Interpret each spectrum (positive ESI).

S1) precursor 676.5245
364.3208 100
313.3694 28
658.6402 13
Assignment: Best ion formula, uncertain: C37H75NO7P+. Retention time: 57.3 min.
Assigned peaks: m/z 364.3208 C23H42NO2+

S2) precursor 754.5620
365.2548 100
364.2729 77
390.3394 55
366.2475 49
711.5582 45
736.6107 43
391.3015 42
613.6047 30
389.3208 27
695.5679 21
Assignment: Losses from the precursor: HNCO to 711.5582. Tentative formulas, best first: C43H82NO5P2+ (74% of fragment height). Retention time: 57.4 min.

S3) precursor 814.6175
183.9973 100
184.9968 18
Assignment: Best ion formula, uncertain: C46H87NO8P+. What was isolated is the M+2 isotope of that ion. Retention time: 56.7 min.

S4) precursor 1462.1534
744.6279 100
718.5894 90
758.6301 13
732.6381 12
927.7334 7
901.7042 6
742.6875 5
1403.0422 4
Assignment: Ion formula C80H164N2NaO14P2+; adduct and structure open. This ion alone may not settle the call. Some main peaks are unassigned, so the spectrum may be mixed. Retention time: 57.1 min.

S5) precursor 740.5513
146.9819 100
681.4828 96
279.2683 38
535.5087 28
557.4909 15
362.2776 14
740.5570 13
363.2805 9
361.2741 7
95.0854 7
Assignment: Likely formula C40H80NO7P ([M+Na]+, ion C40H80NNaO7P+). Class: Glycerophospholipids. Retention time: 56.8 min.
Assigned peaks: m/z 740.5570 C40H80NNaO7P+ (precursor) | m/z 681.4828 C37H71NaO7P+ (C3H9N lost) | m/z 535.5087 C35H67O3+ | m/z 361.2741 C23H37O3+ | m/z 279.2683 C19H35O+ | m/z 146.9819 C2H5NaO4P+ | m/z 95.0854 C7H11+

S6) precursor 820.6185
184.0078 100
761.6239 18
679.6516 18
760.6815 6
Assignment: Best ion formula, uncertain: C48H87NO7P+. A better scan would help confirm this. Retention time: 56.7 min.

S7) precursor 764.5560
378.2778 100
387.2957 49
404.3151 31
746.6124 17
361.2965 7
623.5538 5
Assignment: Probably PC O-36:6, C44H78NO7P, as [M+H]+. Retention time: 57.0 min.
Assigned peaks: m/z 623.5538 C39H76O3P+ | m/z 404.3151 C25H42NO3+

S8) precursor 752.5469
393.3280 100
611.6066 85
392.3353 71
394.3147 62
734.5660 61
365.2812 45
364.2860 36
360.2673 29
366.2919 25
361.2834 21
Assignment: Ion formula C43H77NO7P+; adduct and structure open. What was isolated is the M+2 isotope of that ion. Retention time: 56.5 min.

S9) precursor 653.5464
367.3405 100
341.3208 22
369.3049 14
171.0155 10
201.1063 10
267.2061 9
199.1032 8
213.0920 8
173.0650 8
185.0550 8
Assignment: Ion formula C43H73O4+; adduct and structure open. A better scan would help confirm this. Some main peaks are unassigned, so the spectrum may be mixed. Retention time: 56.9 min.

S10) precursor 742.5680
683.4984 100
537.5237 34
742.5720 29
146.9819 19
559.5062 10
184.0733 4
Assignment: Likely formula C40H82NO7P ([M+Na]+, ion C40H82NNaO7P+). Class: Glycerophospholipids. Retention time: 57.1 min.
Assigned peaks: m/z 742.5720 C40H82NNaO7P+ (precursor) | m/z 683.4984 C37H73NaO7P+ (C3H9N lost) | m/z 537.5237 C35H69O3+ | m/z 146.9819 C2H5NaO4P+

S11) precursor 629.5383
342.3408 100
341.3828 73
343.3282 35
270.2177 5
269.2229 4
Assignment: Best ion formula, uncertain: C41H71O4+. What was isolated is the M+2 isotope of that ion. Retention time: 56.8 min.

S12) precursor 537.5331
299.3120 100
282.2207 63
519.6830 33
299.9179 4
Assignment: Best ion formula, uncertain: C34H69N2O2+. A better scan would help confirm this. Some main peaks are unassigned, so the spectrum may be mixed. Retention time: 57.3 min.

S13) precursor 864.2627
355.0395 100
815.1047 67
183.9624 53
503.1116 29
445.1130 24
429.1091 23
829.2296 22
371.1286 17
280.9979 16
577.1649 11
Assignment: Reads as siloxane background ion. A better scan would help confirm this. Retention time: 56.6 min.

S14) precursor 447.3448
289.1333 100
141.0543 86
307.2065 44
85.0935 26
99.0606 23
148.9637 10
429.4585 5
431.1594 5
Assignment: Best ion formula, uncertain: C28H47O4+. A better scan would help confirm this. Some main peaks are unassigned, so the spectrum may be mixed. Retention time: 56.9 min.

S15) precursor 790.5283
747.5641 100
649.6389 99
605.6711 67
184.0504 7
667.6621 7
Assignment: Best ion formula, uncertain: C43H78NNaO8P+. A better scan would help confirm this. Some main peaks are unassigned, so the spectrum may be mixed. Retention time: 56.8 min.

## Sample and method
Organism or sample type: Homo sapiens
MS platform: LTQ Orbitrap Velos
Sample: treatment: mock infection; material: Calu-3 2B4 cells; method: lipidomics, positive mode; time: 3 hours
Project: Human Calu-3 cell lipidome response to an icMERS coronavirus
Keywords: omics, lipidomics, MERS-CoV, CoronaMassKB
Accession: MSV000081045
